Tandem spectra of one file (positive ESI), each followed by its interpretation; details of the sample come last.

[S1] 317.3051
81.070 (37) (C6H9+)
82.074 (6)
83.085 (21) (C6H11+)
95.086 (75) (C7H11+)
96.089 (7)
97.101 (32) (C7H13+)
109.102 (18) (C8H13+)
111.116 (6)
123.118 (12)
137.130 (8)
255.230 (16)
256.229 (6)
263.270 (6)
268.298 (20)
281.275 (5)
282.284 (6)
298.312 (100)
299.311 (17)
What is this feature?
Ion C19H41O3+, likely [M+H]+ of C19H40O3; structure open. This scan alone may not settle the call. Confidence 0.89. RT = 333 s

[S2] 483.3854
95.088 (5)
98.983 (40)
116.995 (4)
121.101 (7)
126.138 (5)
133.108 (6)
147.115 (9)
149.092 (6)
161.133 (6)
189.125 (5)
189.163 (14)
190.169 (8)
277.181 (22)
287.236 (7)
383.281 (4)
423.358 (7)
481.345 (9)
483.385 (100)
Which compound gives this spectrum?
Small ions: 149.092 C5H13N2O3+. No confident formula. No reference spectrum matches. RT = 465 s

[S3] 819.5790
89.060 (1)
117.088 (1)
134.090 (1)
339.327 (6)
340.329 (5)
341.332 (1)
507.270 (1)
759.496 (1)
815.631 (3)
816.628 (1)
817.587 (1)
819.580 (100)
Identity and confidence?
Best ion formula, uncertain: C42H84NaO13+. Another ion of the same compound would help confirm this. RT = 404 s

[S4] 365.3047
79.055 (17) (C6H7+)
81.070 (100) (C6H9+)
83.085 (25) (C6H11+)
93.071 (39)
95.085 (79) (C7H11+)
97.099 (15)
107.085 (24) (C8H11+)
109.101 (41) (C8H13+)
121.100 (29) (C9H13+)
123.115 (26)
133.102 (17) (C10H13+)
135.118 (43) (C10H15+)
137.129 (13)
151.097 (29)
161.134 (16)
287.273 (27) (C21H35+)
305.283 (47) (C21H37O+)
347.318 (28)
What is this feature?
Composition C23H41O3+; not identified further. This scan alone may not settle the call. Confidence 0.98. RT = 348 s

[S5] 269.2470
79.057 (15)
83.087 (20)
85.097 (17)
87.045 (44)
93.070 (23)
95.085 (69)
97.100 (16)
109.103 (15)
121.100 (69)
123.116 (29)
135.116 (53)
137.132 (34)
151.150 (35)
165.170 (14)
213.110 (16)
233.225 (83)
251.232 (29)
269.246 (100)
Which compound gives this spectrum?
Small ions: 137.132 C10H17+, 123.116 C9H15+, 95.085 C7H11+. No confident formula. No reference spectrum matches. RT = 259 s

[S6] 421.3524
85.101 (19) (C6H13+)
89.060 (100)
99.117 (6) (C7H15+)
107.067 (5)
113.133 (8) (C8H17+)
117.088 (5)
125.128 (5)
127.147 (6)
133.087 (57)
151.096 (10) (C6H15O4+)
177.114 (16)
183.212 (7)
227.239 (6)
239.148 (36) (C10H23O6+)
240.150 (11)
250.143 (8)
271.266 (6)
421.349 (14) (precursor)
Identity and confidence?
Ion C23H49O6+, likely [M+H]+ of C23H48O6; structure open. Likely class: Organooxygen compounds. This scan alone may not settle the call. Confidence 0.91. RT = 313 s.
Ranked candidates for C23H48O6 [M+H]+: 2-[2-[2-[2-(2-tridecoxyethoxy)ethoxy]ethoxy]ethoxy]ethanol, CCCCCCCCCCCCCOCCOCCOCCOCCOCCO: 44%; none of these: 56%

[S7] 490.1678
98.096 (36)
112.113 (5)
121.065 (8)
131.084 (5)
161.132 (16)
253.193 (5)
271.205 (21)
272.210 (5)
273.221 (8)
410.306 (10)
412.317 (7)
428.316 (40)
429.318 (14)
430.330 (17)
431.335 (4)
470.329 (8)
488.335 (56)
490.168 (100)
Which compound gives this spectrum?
Best ion formula, uncertain: C28H28NO5S+. RT = 195 s

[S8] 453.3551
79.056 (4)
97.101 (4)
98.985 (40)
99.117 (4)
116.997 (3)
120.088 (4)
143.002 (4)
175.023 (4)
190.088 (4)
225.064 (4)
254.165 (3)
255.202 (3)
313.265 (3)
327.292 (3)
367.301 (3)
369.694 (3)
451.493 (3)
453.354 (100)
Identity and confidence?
Small ions: 99.117 C7H15+, 97.101 C7H13+. No confident formula. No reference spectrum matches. RT = 452 s

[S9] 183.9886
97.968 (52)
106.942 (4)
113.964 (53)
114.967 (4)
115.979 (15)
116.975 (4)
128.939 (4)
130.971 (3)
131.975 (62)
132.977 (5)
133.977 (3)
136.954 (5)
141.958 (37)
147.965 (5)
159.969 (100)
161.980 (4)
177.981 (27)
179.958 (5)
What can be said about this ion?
Reads as inorganic or metal-containing ion. Confidence 0.80. RT = 673 s

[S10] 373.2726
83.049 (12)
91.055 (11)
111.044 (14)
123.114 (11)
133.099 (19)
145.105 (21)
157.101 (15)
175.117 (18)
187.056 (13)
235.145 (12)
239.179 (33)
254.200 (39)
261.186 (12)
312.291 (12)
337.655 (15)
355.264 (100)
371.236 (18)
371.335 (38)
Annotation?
Best ion formula, uncertain: C24H37O3+. RT = 495 s

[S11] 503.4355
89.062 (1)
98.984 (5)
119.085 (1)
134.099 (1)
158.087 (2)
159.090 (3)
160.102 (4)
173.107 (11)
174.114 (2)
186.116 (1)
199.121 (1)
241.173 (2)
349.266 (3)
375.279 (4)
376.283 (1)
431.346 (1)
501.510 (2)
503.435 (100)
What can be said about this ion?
Small ions: 173.107 C11H13N2+, 119.085 C9H11+. No confident formula. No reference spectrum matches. RT = 512 s

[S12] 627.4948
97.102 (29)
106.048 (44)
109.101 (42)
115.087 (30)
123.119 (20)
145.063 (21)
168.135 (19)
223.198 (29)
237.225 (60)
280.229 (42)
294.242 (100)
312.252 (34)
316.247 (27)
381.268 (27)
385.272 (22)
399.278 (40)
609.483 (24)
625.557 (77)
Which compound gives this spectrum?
Composition C35H67N2O7+; not identified further. This scan alone may not settle the call. RT = 448 s

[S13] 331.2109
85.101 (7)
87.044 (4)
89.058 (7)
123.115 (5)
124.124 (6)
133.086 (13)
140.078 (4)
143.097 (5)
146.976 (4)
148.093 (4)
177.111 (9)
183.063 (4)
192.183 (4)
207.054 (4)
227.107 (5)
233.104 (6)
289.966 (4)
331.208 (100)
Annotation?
Small ions: 133.086 C6H13O3+, 87.044 C4H7O2+, 85.101 C6H13+. No confident formula. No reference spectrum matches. RT = 132 s

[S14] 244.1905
81.074 (18)
123.117 (28) (C9H15+)
128.995 (7)
157.100 (10)
174.190 (7)
184.170 (100) (C11H22NO+)
198.190 (9)
202.180 (10) (C11H24NO2+)
What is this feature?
Best ion formula, uncertain: C13H26NO3+. Confidence 0.53. RT = 215 s

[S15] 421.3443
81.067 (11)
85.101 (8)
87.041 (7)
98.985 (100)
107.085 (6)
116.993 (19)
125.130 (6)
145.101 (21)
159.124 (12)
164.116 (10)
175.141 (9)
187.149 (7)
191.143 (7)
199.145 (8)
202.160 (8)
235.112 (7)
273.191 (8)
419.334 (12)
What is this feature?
Small ions: 159.124 C6H15N4O+, 107.085 C8H11+, 85.101 C6H13+. No confident formula. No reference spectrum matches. RT = 450 s

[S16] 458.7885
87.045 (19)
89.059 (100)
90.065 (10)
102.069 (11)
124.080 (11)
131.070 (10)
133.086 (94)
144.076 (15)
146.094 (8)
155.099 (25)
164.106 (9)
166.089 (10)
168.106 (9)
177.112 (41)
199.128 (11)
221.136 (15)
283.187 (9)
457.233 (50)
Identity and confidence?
Small ions: 133.086 C6H13O3+, 131.070 C6H11O3+. No confident formula. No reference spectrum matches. RT = 151 s

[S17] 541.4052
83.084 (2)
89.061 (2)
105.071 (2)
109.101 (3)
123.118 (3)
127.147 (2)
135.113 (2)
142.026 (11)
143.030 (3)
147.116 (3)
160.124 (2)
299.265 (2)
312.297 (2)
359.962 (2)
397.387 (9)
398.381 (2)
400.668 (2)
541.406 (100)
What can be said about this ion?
Small ions: 135.113 C5H15N2O2+, 109.101 C8H13+. No confident formula. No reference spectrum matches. RT = 429 s

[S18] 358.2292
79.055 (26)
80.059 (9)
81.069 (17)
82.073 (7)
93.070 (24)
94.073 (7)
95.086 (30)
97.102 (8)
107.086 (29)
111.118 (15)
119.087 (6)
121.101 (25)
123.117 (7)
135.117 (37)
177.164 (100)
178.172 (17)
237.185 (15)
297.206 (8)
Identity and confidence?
Best ion formula, uncertain: C19H33O6+. What was isolated is the M+1 isotope of that ion. Confidence 0.57. RT = 234 s

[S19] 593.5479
81.069 (6) (C6H9+)
83.086 (10) (C6H11+)
95.085 (11) (C7H11+)
97.067 (7)
97.104 (12)
109.101 (6) (C8H13+)
111.081 (9) (C7H11O+)
111.119 (11)
121.101 (9) (C9H13+)
125.095 (6)
149.133 (6) (C11H17+)
199.169 (6) (C12H23O2+)
247.241 (28) (C18H31+)
248.243 (6)
265.254 (40)
266.252 (17)
311.294 (100) (C20H39O2+)
312.298 (18)
Identity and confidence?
Best ion formula, uncertain: C38H73O4+. This scan alone may not settle the call. Confidence 0.83. RT = 501 s

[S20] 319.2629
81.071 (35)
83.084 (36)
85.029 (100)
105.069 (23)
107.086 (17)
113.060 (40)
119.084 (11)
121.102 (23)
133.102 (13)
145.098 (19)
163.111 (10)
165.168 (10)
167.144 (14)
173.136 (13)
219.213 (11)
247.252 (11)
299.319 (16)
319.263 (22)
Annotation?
Composition C21H35O2+; not identified further. RT = 347 s

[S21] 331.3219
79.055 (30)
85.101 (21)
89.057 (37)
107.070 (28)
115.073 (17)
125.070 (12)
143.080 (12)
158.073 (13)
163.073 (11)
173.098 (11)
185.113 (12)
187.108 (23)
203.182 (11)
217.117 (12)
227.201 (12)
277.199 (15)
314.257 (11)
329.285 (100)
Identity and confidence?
Small ions: 107.070 C4H11O3+, 85.101 C6H13+. No confident formula. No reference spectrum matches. RT = 405 s

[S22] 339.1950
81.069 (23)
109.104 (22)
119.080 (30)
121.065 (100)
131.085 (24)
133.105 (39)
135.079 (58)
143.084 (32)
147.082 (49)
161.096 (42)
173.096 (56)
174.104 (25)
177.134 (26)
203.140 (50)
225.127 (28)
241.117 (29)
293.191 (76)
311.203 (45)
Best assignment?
Composition C22H27O3+; not identified further. RT = 179 s

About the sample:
Sample origin: Homo sapiens
Instrument: maXis
Study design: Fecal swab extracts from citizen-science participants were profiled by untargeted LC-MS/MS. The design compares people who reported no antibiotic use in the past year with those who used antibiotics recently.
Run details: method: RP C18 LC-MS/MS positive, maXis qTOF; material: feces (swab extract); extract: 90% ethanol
Study: AMG 500 antibiotics 09222016
MassIVE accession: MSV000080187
